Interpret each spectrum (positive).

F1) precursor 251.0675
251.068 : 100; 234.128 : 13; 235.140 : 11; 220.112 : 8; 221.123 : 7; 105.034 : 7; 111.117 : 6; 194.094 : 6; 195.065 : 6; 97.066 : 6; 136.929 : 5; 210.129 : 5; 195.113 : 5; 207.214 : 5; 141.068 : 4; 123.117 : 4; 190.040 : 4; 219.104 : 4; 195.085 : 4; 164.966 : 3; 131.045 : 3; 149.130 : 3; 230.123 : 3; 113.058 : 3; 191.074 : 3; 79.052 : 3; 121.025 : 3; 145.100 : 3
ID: Fragments with one fitting formula: 111.117 C8H15+. Retention time: 455 s.

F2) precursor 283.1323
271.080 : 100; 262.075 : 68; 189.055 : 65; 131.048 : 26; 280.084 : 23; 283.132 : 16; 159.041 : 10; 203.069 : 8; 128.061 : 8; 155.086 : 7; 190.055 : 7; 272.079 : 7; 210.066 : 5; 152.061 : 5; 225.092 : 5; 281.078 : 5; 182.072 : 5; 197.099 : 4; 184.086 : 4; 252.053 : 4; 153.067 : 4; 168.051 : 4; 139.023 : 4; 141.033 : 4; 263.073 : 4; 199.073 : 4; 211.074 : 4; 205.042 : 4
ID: Ion formula probably C18H19O3+. May be an in-source fragment. Some main peaks are unassigned, so the spectrum may be mixed. Retention time: 465 s.

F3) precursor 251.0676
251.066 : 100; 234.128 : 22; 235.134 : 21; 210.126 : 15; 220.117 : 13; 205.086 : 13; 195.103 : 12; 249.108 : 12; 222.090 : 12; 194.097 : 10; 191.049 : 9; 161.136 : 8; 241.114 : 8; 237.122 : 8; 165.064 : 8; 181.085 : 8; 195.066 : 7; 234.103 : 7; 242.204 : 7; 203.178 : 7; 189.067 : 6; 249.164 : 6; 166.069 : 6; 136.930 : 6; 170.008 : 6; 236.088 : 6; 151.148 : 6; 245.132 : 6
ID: Composition C14H12NaO3+; not identified further. This ion alone may not settle the call. Retention time: 456 s.

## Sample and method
Source: Citrus sinensis
Instrument: maXis 4G
Preparation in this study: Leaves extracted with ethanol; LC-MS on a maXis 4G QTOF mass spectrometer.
Study design: Leaf tissue of sweet orange trees from orchards was profiled by untargeted metabolomics. Trees include huanglongbing (greening) affected trees and survivor trees with modest decline.
This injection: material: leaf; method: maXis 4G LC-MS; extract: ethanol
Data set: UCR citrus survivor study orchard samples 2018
